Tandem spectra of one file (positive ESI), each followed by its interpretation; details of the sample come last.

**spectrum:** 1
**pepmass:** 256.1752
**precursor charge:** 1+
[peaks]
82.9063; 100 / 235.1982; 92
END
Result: Tentative composition C10H26NO6+. This ion alone may not settle the call. Some main peaks are unassigned, so the spectrum may be mixed. It comes off at 9.1 min. Collision energy 50.

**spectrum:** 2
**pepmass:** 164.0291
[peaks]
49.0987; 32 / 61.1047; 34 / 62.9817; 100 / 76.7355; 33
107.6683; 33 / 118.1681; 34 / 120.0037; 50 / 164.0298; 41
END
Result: Likely inorganic or metal-containing ion. A better scan would help confirm this. It comes off at 9.1 min. Collision energy 50.

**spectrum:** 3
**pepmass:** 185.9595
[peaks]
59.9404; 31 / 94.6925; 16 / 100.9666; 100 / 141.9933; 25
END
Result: Likely inorganic or metal-containing ion. The spectrum may be mixed. It comes off at 9.1 min. Collision energy 50.

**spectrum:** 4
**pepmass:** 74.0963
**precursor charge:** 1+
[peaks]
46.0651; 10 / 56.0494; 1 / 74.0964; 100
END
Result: Precursor loses C2H4 to 46.0651. Composition C4H12N+; not identified further. Class: Organonitrogen compounds. It comes off at 9.2 min. Collision energy 50.

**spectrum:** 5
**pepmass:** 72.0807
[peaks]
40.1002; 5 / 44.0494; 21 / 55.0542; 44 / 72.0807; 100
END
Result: Precursor loses NH3 to 55.0542, C2H4 to 44.0494. C4H10N+; most likely C4H9N as [M+H]+. No structure assigned. It comes off at 9.2 min. Collision energy 50.
Structure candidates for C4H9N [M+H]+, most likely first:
  Pyrrolidine, C1CCNC1 0.18
  butan-1-imine, CCCC=N 0.03
  not listed 0.79

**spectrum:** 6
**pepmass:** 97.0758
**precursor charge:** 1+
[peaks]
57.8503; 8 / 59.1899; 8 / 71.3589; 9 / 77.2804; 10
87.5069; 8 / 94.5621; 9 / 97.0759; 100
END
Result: Composition C5H9N2+; not identified further. A better scan would help confirm this. It comes off at 9.2 min. Collision energy 50.

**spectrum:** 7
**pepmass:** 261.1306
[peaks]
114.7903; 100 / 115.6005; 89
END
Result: Tentative composition C10H22NaO6+. This ion alone may not settle the call. Some main peaks are unassigned, so the spectrum may be mixed. It comes off at 9.2 min. Collision energy 50.

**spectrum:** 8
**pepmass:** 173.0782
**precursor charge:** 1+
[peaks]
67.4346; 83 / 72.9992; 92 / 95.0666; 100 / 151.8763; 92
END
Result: Tentative composition C6H14NaO4+. This ion alone may not settle the call. Some main peaks are unassigned, so the spectrum may be mixed. It comes off at 9.2 min. Collision energy 50.

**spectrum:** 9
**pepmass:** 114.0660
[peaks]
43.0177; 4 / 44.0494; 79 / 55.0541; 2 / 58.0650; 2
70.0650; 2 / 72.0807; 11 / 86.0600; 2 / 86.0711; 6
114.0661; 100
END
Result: Main product ions: 86.0711 C3H8N3+, 44.0494 C2H6N+. [M+H]+ of C4H7N3O, probably Creatinine, CN1CC(=O)NC1=N. Class: Carboxylic acids and derivatives. It comes off at 9.2 min. Collision energy 50.
Structure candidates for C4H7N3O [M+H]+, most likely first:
  Creatinine, CN1CC(=O)NC1=N 0.87
  not listed 0.13

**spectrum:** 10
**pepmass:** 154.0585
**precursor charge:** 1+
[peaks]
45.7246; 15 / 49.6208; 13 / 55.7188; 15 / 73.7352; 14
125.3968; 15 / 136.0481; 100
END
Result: Precursor loses H2O to 136.0481. C4H9N3NaO2+; most likely C4H9N3O2 as [M+Na]+. No structure assigned. Class: Carboxylic acids and derivatives. A better scan would help confirm this. It comes off at 9.2 min. Collision energy 50.
Structure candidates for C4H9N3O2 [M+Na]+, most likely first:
  Creatine, CN(CC(=O)O)C(=N)N 0.34
  not listed 0.66

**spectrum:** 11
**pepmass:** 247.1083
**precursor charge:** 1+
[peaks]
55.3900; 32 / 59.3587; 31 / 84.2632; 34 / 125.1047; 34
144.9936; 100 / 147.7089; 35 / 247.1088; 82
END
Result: Fragment formulas: 144.9936 C3H6NaO3S+, 125.1047 C5H14N2Na+. Tentative composition C8H20N2NaO3S+. It comes off at 9.2 min. Collision energy 50.

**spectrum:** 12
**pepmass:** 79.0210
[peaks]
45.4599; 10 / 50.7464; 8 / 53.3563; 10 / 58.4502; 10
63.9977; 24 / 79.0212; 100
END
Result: Composition C2H7OS+; not identified further. A better scan would help confirm this. It comes off at 9.2 min. Collision energy 50.

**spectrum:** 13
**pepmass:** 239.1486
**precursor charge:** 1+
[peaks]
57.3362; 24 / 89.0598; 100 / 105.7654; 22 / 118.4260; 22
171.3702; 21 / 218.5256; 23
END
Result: Composition C10H23O6+; not identified further. A better scan would help confirm this. Some main peaks are unassigned, so the spectrum may be mixed. It comes off at 9.2 min. Collision energy 50.

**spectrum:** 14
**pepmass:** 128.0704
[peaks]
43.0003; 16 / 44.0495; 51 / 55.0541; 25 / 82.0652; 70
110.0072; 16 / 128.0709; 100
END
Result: Precursor loses CH2O2 to 82.0652. Fragment formulas: 82.0652 C5H8N+, 55.0541 C4H7+, 44.0495 C2H6N+. C6H10NO2+; most likely C6H9NO2 as [M+H]+. No structure assigned. It comes off at 9.2 min. Collision energy 50.
Structure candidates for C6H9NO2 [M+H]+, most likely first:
  2,3,4,5-tetrahydropyridine-2-carboxylic acid, O=C(O)C1CCCC=N1 0.15
  4-Methylene-proline, C=C1CNC(C(=O)O)C1 0.10
  [(2R)-4-methylidenepyrrolidin-2-yl] formate, C=C1CNC(OC=O)C1 0.10
  Baikiain, O=C(O)C1CC=CCN1 0.03
  not listed 0.62

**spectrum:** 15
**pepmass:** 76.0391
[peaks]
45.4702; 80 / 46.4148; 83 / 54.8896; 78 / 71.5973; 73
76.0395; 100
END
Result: Tentative composition C2H6NO2+. A better scan would help confirm this. Some main peaks are unassigned, so the spectrum may be mixed. It comes off at 9.2 min. Collision energy 50.

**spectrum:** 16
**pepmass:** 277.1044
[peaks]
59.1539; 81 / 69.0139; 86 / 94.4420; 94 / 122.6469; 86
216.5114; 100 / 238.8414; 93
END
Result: Tentative composition C10H22KO6+. This ion alone may not settle the call. Some main peaks are unassigned, so the spectrum may be mixed. It comes off at 9.2 min. Collision energy 50.

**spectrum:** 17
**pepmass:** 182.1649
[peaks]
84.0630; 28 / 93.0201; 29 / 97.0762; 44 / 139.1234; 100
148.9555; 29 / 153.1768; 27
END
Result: Fragments: 139.1234 C8H15N2+, 97.0762 C5H9N2+. Tentative composition C10H20N3+. It comes off at 9.2 min. Collision energy 50.

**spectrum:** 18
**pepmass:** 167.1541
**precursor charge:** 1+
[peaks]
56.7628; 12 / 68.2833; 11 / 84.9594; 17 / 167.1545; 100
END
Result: Tentative composition C10H19N2+. A better scan would help confirm this. It comes off at 9.2 min. Collision energy 50.

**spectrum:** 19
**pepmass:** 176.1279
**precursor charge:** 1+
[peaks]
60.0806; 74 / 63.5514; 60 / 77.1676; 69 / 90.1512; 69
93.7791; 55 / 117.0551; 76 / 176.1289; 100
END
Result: Precursor loses C3H9N to 117.0551. Fragment formulas: 117.0551 C5H9O3+, 60.0806 C3H10N+. Composition C8H18NO3+; not identified further. Some main peaks are unassigned, so the spectrum may be mixed. It comes off at 9.2 min. Collision energy 50.

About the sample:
Species: Homo sapiens (uninfected)
Acquired on: Thermo Orbitrap Exploris 240
Material: red blood cells
Health: uninfected
Time: 12 h
Dose: 41 µM
Sample: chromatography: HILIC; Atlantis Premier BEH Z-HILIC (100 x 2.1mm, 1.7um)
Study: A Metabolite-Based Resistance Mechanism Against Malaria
